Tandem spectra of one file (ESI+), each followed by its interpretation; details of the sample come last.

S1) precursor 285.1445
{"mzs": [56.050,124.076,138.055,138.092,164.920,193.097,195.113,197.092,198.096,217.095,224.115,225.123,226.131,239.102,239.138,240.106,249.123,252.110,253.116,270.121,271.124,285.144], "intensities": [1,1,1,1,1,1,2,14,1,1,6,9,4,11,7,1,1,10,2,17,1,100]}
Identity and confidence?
[M+H]+ of C13H20N2O5, probably Palythene, CC=CNC1=C(OC)C(=NCC(=O)O)CC(O)(CO)C1. Class: Carboxylic acids and derivatives. Estimated probability 0.76. RT 1.2 min.
Chance of each structure for C13H20N2O5 [M+H]+: Palythene, CC=CNC1=C(OC)C(=NCC(=O)O)CC(O)(CO)C1, p=0.76; other, p=0.24
Fragment ions: m/z 285.144 C13H21N2O5+ precursor; m/z 270.121 C12H18N2O5+•; m/z 252.110 C12H16N2O4+•; m/z 197.092 C9H13N2O3+ (C4H8O2 lost); m/z 195.113 C10H15N2O2+ (C3H6O3 lost); m/z 193.097 C10H13N2O2+ (C3H8O3 lost); m/z 138.092 C8H12NO+; m/z 138.055 C7H8NO2+; m/z 56.050 C3H6N+

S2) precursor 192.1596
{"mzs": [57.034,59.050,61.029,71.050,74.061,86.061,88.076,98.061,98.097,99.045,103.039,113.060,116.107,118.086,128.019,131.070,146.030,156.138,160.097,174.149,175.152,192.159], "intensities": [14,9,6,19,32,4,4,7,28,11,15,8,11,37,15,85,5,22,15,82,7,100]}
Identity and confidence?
Likely formula C9H21NO3 ([M+H]+, ion C9H22NO3+). Estimated probability 0.95. RT 1.3 min.
Fragment ions: m/z 192.159 C9H22NO3+ precursor; m/z 174.149 C9H20NO2+ (H2O lost); m/z 156.138 C9H18NO+ (2 H2O lost); m/z 118.086 C5H12NO2+ (C4H10O lost); m/z 116.107 C6H14NO+ (C3H8O2 lost); m/z 103.039 C4H7O3+ (C5H15N lost); m/z 99.045 C5H7O2+ (C4H15NO lost); m/z 98.097 C6H12N+ (C3H10O3 lost); m/z 98.061 C5H8NO+ (C4H14O2 lost); m/z 88.076 C4H10NO+; m/z 86.061 C4H8NO+; m/z 74.061 C3H8NO+; m/z 71.050 C4H7O+; m/z 61.029 C2H5O2+; m/z 59.050 C3H7O+; m/z 57.034 C3H5O+

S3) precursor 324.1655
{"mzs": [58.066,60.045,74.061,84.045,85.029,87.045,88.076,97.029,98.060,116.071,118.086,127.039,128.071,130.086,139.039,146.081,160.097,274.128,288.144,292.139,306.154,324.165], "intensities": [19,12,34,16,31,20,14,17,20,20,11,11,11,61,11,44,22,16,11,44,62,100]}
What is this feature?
Likely formula C13H25NO8 ([M+H]+, ion C13H26NO8+). Class: Organooxygen compounds. Estimated probability 0.98. RT 1.3 min.
Fragment ions: m/z 324.165 C13H26NO8+ precursor; m/z 292.139 C12H22NO7+ (CH4O lost); m/z 288.144 C13H22NO6+ (2 H2O lost); m/z 274.128 C12H20NO6+ (CH6O2 lost); m/z 160.097 C7H14NO3+; m/z 146.081 C6H12NO3+; m/z 139.039 C7H7O3+; m/z 130.086 C6H12NO2+; m/z 128.071 C6H10NO2+; m/z 127.039 C6H7O3+; m/z 118.086 C5H12NO2+; m/z 116.071 C5H10NO2+; m/z 98.060 C5H8NO+; m/z 97.029 C5H5O2+; m/z 88.076 C4H10NO+; m/z 87.045 C4H7O2+; m/z 85.029 C4H5O2+; m/z 84.045 C4H6NO+; m/z 74.061 C3H8NO+; m/z 60.045 C2H6NO+; m/z 58.066 C3H8N+

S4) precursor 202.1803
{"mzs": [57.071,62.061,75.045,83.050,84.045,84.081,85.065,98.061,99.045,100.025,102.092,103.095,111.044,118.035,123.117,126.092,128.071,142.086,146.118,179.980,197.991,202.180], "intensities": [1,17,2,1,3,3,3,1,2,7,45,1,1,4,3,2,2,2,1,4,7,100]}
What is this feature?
[M+H]+ of C11H23NO2, probably 4-Hydroxy-1-(2-hydroxyethyl)-2,2,6,6-tetramethylpiperidine, CC1(C)CC(O)CC(C)(C)N1CCO. Class: Piperidines. Estimated probability 0.73. RT 1.3 min.
Chance of each structure for C11H23NO2 [M+H]+: 4-Hydroxy-1-(2-hydroxyethyl)-2,2,6,6-tetramethylpiperidine, CC1(C)CC(O)CC(C)(C)N1CCO, p=0.73; 1-(2-hydroxyethyl)-2,2,5,6-tetramethylpiperidin-4-ol, CC1C(O)CC(C)(C)N(CCO)C1C, p=0.04; 1-(2-hydroxyethyl)-2,2,5,5-tetramethylpiperidin-4-ol, CC1(C)CN(CCO)C(C)(C)CC1O, p=0.04; other, p=0.19
Fragment ions: m/z 202.180 C11H24NO2+ precursor; m/z 123.117 C9H15+ (C2H9NO2 lost); m/z 102.092 C5H12NO+; m/z 85.065 C5H9O+; m/z 84.081 C5H10N+ tetrahydropyridinium (piperidine type); m/z 84.045 C4H6NO+; m/z 75.045 C3H7O2+; m/z 62.061 C2H8NO+

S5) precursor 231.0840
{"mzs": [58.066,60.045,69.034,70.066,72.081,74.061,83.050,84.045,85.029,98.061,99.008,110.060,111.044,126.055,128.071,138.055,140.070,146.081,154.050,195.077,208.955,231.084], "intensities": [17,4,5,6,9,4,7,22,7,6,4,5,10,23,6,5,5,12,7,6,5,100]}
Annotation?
Fragments with one fitting formula: 128.071 C6H10NO2+, 126.055 C6H8NO2+, 110.060 C6H8NO+, 98.061 C5H8NO+, 84.045 C4H6NO+, 74.061 C3H8NO+, 72.081 C4H10N+, 69.034 C4H5O+, 60.045 C2H6NO+. Formula: undetermined. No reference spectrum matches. RT 1.3 min.

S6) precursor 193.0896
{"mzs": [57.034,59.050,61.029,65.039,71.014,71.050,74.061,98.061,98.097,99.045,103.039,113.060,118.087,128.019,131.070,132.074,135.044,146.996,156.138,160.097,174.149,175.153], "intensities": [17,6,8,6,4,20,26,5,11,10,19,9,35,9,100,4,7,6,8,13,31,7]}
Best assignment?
Likely formula C8H17O3S ([M]+, ion C8H17O3S+). Estimated probability 0.80. RT 1.3 min.
Fragment ions: m/z 131.070 C6H11O3+ (C2H6S lost); m/z 113.060 C6H9O2+ (C2H8OS lost); m/z 103.039 C4H7O3+ (C4H10S lost); m/z 99.045 C5H7O2+ (C3H10OS lost); m/z 71.050 C4H7O+; m/z 71.014 C3H3O2+; m/z 65.039 C5H5+; m/z 61.029 C2H5O2+; m/z 59.050 C3H7O+; m/z 57.034 C3H5O+

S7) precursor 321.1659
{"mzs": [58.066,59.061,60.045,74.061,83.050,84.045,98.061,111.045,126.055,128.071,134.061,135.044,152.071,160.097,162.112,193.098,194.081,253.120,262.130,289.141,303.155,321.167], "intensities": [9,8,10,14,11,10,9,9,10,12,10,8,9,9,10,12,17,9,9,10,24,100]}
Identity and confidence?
Likely formula C13H24N2O7 ([M+H]+, ion C13H25N2O7+). Estimated probability 0.82. RT 1.4 min.
Fragment ions: m/z 321.167 C13H25N2O7+ precursor; m/z 303.155 C13H23N2O6+ (H2O lost); m/z 289.141 C12H21N2O6+ (CH4O lost); m/z 262.130 C11H20NO6+ (C2H5NO lost); m/z 253.120 C12H17N2O4+ (CH8O3 lost); m/z 193.098 C10H13N2O2+; m/z 160.097 C7H14NO3+; m/z 152.071 C8H10NO2+; m/z 135.044 C8H7O2+; m/z 134.061 C8H8NO+; m/z 128.071 C6H10NO2+; m/z 126.055 C6H8NO2+; m/z 111.045 C6H7O2+; m/z 98.061 C5H8NO+; m/z 84.045 C4H6NO+; m/z 83.050 C5H7O+; m/z 74.061 C3H8NO+; m/z 60.045 C2H6NO+; m/z 59.061 C2H7N2+; m/z 58.066 C3H8N+

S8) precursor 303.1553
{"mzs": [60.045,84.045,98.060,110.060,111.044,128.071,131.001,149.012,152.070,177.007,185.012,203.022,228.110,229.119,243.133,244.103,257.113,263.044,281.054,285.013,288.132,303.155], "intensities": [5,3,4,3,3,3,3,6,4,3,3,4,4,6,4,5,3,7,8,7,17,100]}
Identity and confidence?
Likely formula C13H22N2O6 ([M+H]+, ion C13H23N2O6+). Estimated probability 0.83. RT 1.4 min.
Fragment ions: m/z 303.155 C13H23N2O6+ precursor; m/z 288.132 C12H20N2O6+•; m/z 229.119 C10H17N2O4+ (C3H6O2 lost); m/z 128.071 C6H10NO2+; m/z 111.044 C6H7O2+; m/z 110.060 C6H8NO+; m/z 98.060 C5H8NO+; m/z 84.045 C4H6NO+; m/z 60.045 C2H6NO+

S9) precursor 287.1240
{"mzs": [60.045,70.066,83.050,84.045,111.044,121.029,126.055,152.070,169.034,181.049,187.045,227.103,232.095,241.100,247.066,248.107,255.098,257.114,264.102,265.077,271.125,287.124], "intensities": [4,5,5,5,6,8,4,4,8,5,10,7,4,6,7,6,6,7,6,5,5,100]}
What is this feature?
The ion is C12H19N2O6+. Another ion of the same compound would help confirm this. Estimated probability 0.96. RT 1.4 min.
Fragment ions: m/z 287.124 C12H19N2O6+ precursor; m/z 257.114 C11H17N2O5+ (CH2O lost); m/z 255.098 C11H15N2O5+ (CH4O lost); m/z 227.103 C10H15N2O4+ (C2H4O2 lost); m/z 181.049 C9H9O4+; m/z 152.070 C8H10NO2+; m/z 126.055 C6H8NO2+; m/z 121.029 C7H5O2+; m/z 111.044 C6H7O2+; m/z 84.045 C4H6NO+; m/z 83.050 C5H7O+; m/z 70.066 C4H8N+; m/z 60.045 C2H6NO+

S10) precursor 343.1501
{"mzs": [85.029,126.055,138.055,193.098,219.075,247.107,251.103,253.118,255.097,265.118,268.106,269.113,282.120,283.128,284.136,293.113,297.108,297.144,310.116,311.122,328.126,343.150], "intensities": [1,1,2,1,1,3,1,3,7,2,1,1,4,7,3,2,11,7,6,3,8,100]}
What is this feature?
Likely formula C15H22N2O7 ([M+H]+, ion C15H23N2O7+). RT 1.4 min.

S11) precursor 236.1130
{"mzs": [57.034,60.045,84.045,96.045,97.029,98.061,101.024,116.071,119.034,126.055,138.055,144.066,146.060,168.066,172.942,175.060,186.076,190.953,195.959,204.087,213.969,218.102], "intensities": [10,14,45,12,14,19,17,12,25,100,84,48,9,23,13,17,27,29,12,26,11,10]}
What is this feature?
[M+H]+ of C9H17NO6; probably Methyl 2-acetamido-2-deoxy-glucopyranoside, COC1OC(CO)C(O)C(O)C1NC(C)=O or a near isomer. Class: Organooxygen compounds. Estimated probability 0.74. RT 1.4 min.
Fragment ions: m/z 218.102 C9H16NO5+ (H2O lost); m/z 204.087 C8H14NO5+ (CH4O lost); m/z 186.076 C8H12NO4+ (CH6O2 lost); m/z 175.060 C7H11O5+ (C2H7NO lost); m/z 168.066 C8H10NO3+ (CH8O3 lost); m/z 146.060 C9H8NO+ (H10O5 lost); m/z 144.066 C6H10NO3+ (C3H8O3 lost); m/z 138.055 C7H8NO2+ (C2H10O4 lost); m/z 126.055 C6H8NO2+; m/z 119.034 C4H7O4+; m/z 116.071 C5H10NO2+; m/z 101.024 C4H5O3+; m/z 98.061 C5H8NO+; m/z 97.029 C5H5O2+; m/z 96.045 C5H6NO+; m/z 84.045 C4H6NO+; m/z 60.045 C2H6NO+; m/z 57.034 C3H5O+

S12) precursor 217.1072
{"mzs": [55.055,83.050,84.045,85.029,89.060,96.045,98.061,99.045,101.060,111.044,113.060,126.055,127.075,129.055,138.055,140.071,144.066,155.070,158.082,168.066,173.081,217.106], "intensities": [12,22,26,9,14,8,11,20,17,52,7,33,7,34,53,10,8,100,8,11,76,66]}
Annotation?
Precursor loses C6H10O5 to 55.055. Fragments with one fitting formula: 158.082 C7H12NO3+, 144.066 C6H10NO3+, 140.071 C7H10NO2+, 129.055 C6H9O3+, 127.075 C7H11O2+, 113.060 C6H9O2+, 111.044 C6H7O2+, 101.060 C5H9O2+, 99.045 C5H7O2+, 98.061 C5H8NO+, 96.045 C5H6NO+, 89.060 C4H9O2+, 85.029 C4H5O2+, 84.045 C4H6NO+, 83.050 C5H7O+. Formula: undetermined. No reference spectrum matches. RT 1.4 min.

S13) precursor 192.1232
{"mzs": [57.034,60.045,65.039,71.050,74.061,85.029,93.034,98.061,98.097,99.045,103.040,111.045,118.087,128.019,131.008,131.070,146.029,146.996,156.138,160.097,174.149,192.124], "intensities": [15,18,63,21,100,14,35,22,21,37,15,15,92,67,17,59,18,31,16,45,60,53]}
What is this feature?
Likely formula C8H17NO4 ([M+H]+, ion C8H18NO4+). Estimated probability 0.85. RT 1.4 min.
Fragment ions: m/z 192.124 C8H18NO4+ precursor; m/z 160.097 C7H14NO3+ (CH4O lost); m/z 131.070 C6H11O3+ (C2H7NO lost); m/z 118.087 C5H12NO2+ (C3H6O2 lost); m/z 111.045 C6H7O2+ (C2H11NO2 lost); m/z 103.040 C4H7O3+ (C4H11NO lost); m/z 99.045 C5H7O2+ (C3H11NO2 lost); m/z 98.097 C6H12N+ (C2H6O4 lost); m/z 98.061 C5H8NO+ (C3H10O3 lost); m/z 93.034 C6H5O+ (C2H13NO3 lost); m/z 85.029 C4H5O2+; m/z 74.061 C3H8NO+; m/z 71.050 C4H7O+; m/z 65.039 C5H5+; m/z 60.045 C2H6NO+; m/z 57.034 C3H5O+

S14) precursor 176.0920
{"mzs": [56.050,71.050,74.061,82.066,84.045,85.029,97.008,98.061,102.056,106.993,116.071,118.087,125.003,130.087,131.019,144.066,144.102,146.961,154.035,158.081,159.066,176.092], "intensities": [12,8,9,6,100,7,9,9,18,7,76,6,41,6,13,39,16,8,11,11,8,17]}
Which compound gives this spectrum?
Likely formula C7H13NO4 ([M+H]+, ion C7H14NO4+). Class: Carboxylic acids and derivatives. Estimated probability 0.89. RT 1.4 min.
Fragment ions: m/z 176.092 C7H14NO4+ precursor; m/z 159.066 C7H11O4+ (NH3 lost); m/z 158.081 C7H12NO3+ (H2O lost); m/z 144.066 C6H10NO3+ (CH4O lost); m/z 130.087 C6H12NO2+ (CH2O2 lost); m/z 118.087 C5H12NO2+ (C2H2O2 lost); m/z 116.071 C5H10NO2+ (C2H4O2 lost); m/z 102.056 C4H8NO2+ (C3H6O2 lost); m/z 98.061 C5H8NO+ (C2H6O3 lost); m/z 85.029 C4H5O2+ (C3H9NO2 lost); m/z 84.045 C4H6NO+ (C3H8O3 lost); m/z 82.066 C5H8N+ (C2H6O4 lost); m/z 74.061 C3H8NO+; m/z 71.050 C4H7O+; m/z 56.050 C3H6N+

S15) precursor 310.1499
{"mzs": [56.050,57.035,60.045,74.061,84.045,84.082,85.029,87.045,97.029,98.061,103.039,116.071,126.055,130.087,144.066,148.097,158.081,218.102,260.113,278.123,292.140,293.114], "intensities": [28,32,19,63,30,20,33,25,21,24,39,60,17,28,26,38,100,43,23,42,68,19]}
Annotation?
Precursor loses H2O to 292.140, CH4O to 278.123, C6H10O5 to 148.097, C6H12O6 to 130.087. Fragments with one fitting formula: 158.081 C7H12NO3+, 148.097 C6H14NO3+, 144.066 C6H10NO3+, 130.087 C6H12NO2+, 116.071 C5H10NO2+, 103.039 C4H7O3+, 98.061 C5H8NO+, 97.029 C5H5O2+, 87.045 C4H7O2+, 84.082 C5H10N+, 84.045 C4H6NO+. Formula: undetermined. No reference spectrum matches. RT 1.5 min.

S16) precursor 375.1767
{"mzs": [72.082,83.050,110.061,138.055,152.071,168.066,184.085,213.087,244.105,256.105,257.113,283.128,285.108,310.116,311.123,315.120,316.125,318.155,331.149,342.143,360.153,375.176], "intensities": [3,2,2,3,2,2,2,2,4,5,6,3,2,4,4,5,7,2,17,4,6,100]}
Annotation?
Likely formula C16H26N2O8 ([M+H]+, ion C16H27N2O8+). Estimated probability 0.87. RT 1.5 min.
Fragment ions: m/z 375.176 C16H27N2O8+ precursor; m/z 360.153 C15H24N2O8+•; m/z 342.143 C15H22N2O7+•; m/z 318.155 C14H24NO7+ (C2H3NO lost); m/z 315.120 C13H19N2O7+ (C3H8O lost); m/z 310.116 C14H18N2O6+•; m/z 257.113 C11H17N2O5+; m/z 256.105 C11H16N2O5+•; m/z 244.105 C10H16N2O5+•; m/z 213.087 C9H13N2O4+; m/z 184.085 C8H12N2O3+•; m/z 168.066 C8H10NO3+; m/z 152.071 C8H10NO2+; m/z 138.055 C7H8NO2+; m/z 110.061 C6H8NO+; m/z 83.050 C5H7O+; m/z 72.082 C4H10N+

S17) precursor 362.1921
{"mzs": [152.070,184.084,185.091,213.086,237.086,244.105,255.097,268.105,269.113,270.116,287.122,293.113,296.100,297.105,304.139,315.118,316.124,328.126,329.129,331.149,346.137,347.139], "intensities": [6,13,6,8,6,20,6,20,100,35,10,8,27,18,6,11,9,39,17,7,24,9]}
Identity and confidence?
Reads as calcium adduct ion (CaC15H34N2O3S+). Estimated probability 0.67. RT 1.5 min.

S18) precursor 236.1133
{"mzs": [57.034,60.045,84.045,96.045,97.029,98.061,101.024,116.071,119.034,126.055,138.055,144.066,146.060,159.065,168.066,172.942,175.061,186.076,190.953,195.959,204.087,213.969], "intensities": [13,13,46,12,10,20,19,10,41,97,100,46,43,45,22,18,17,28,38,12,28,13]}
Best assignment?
Tentatively Methyl 2-acetamido-2-deoxy-glucopyranoside, COC1OC(CO)C(O)C(O)C1NC(C)=O or a related isomer (C9H17NO6, [M+H]+). Class: Organooxygen compounds. Estimated probability 0.55. RT 1.6 min.
Fragment ions: m/z 204.087 C8H14NO5+ (CH4O lost); m/z 186.076 C8H12NO4+ (CH6O2 lost); m/z 175.061 C7H11O5+ (C2H7NO lost); m/z 168.066 C8H10NO3+ (CH8O3 lost); m/z 159.065 C7H11O4+ (C2H7NO2 lost); m/z 146.060 C9H8NO+ (H10O5 lost); m/z 144.066 C6H10NO3+ (C3H8O3 lost); m/z 138.055 C7H8NO2+ (C2H10O4 lost); m/z 126.055 C6H8NO2+; m/z 119.034 C4H7O4+; m/z 116.071 C5H10NO2+; m/z 101.024 C4H5O3+; m/z 98.061 C5H8NO+; m/z 97.029 C5H5O2+; m/z 96.045 C5H6NO+; m/z 84.045 C4H6NO+; m/z 60.045 C2H6NO+; m/z 57.034 C3H5O+

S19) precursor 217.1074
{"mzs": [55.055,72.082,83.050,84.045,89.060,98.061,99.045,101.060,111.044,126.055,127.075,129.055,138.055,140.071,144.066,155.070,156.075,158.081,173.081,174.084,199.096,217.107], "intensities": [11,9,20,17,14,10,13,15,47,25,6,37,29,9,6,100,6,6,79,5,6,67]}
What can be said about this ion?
Tentatively Lactone G (AA-DEG), O=C1CCCCC(=O)OCCOCCO1 or a related isomer (C10H16O5, [M+H]+). Estimated probability 0.59. RT 1.6 min.
Chance of each structure for C10H16O5 [M+H]+: Lactone G (AA-DEG), O=C1CCCCC(=O)OCCOCCO1, p=0.39; other, p=0.61
Fragment ions: m/z 217.107 C10H17O5+ precursor; m/z 173.081 C8H13O4+ (C2H4O lost); m/z 155.070 C8H11O3+ (C2H6O2 lost); m/z 129.055 C6H9O3+ (C4H8O2 lost); m/z 127.075 C7H11O2+ (C3H6O3 lost); m/z 111.044 C6H7O2+; m/z 101.060 C5H9O2+; m/z 99.045 C5H7O2+; m/z 89.060 C4H9O2+; m/z 83.050 C5H7O+; m/z 55.055 C4H7+

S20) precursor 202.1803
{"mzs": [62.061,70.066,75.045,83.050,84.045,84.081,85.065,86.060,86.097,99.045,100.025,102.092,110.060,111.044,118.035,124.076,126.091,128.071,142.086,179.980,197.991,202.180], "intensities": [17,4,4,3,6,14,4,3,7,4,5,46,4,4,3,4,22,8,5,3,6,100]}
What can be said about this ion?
Likely formula C11H23NO2 ([M+H]+, ion C11H24NO2+). Estimated probability 0.71. RT 1.7 min.
Chance of each structure for C11H23NO2 [M+H]+: 4-Hydroxy-1-(2-hydroxyethyl)-2,2,6,6-tetramethylpiperidine, CC1(C)CC(O)CC(C)(C)N1CCO, p=0.21; other, p=0.79
Fragment ions: m/z 202.180 C11H24NO2+ precursor; m/z 102.092 C5H12NO+; m/z 99.045 C5H7O2+; m/z 86.097 C5H12N+; m/z 86.060 C4H8NO+; m/z 85.065 C5H9O+; m/z 84.081 C5H10N+; m/z 84.045 C4H6NO+; m/z 83.050 C5H7O+; m/z 75.045 C3H7O2+; m/z 70.066 C4H8N+; m/z 62.061 C2H8NO+

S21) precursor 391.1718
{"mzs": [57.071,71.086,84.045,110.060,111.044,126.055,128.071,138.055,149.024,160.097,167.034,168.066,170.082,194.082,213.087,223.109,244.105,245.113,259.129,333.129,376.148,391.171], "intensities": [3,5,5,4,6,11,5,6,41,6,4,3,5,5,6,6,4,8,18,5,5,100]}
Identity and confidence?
Likely formula C16H26N2O9 ([M+H]+, ion C16H27N2O9+). Estimated probability 0.79. RT 1.7 min.
Fragment ions: m/z 391.171 C16H27N2O9+ precursor; m/z 376.148 C15H24N2O9+•; m/z 333.129 C13H21N2O8+ (C3H6O lost); m/z 259.129 C11H19N2O5+; m/z 244.105 C10H16N2O5+•; m/z 223.109 C11H15N2O3+; m/z 213.087 C9H13N2O4+; m/z 194.082 C10H12NO3+; m/z 170.082 C8H12NO3+; m/z 168.066 C8H10NO3+; m/z 167.034 C8H7O4+; m/z 160.097 C7H14NO3+; m/z 149.024 C8H5O3+; m/z 138.055 C7H8NO2+; m/z 128.071 C6H10NO2+; m/z 126.055 C6H8NO2+; m/z 111.044 C6H7O2+; m/z 110.060 C6H8NO+; m/z 84.045 C4H6NO+; m/z 71.086 C5H11+; m/z 57.071 C4H9+

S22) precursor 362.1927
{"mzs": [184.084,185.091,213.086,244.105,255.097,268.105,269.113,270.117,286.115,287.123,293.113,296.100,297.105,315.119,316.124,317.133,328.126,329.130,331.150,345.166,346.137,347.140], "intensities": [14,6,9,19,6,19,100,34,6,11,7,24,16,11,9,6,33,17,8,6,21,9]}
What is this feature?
Reads as calcium adduct ion (CaC15H34N2O3S+). Estimated probability 0.67. RT 1.7 min.

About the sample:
Source given for the study: environmental samples
Preparation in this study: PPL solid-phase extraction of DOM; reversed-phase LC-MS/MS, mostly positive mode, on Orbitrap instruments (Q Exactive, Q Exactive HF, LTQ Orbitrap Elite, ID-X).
Extract: PPL solid-phase extraction
Material: algae extract 15% in marine DOM
Method: laboratory 12
Title: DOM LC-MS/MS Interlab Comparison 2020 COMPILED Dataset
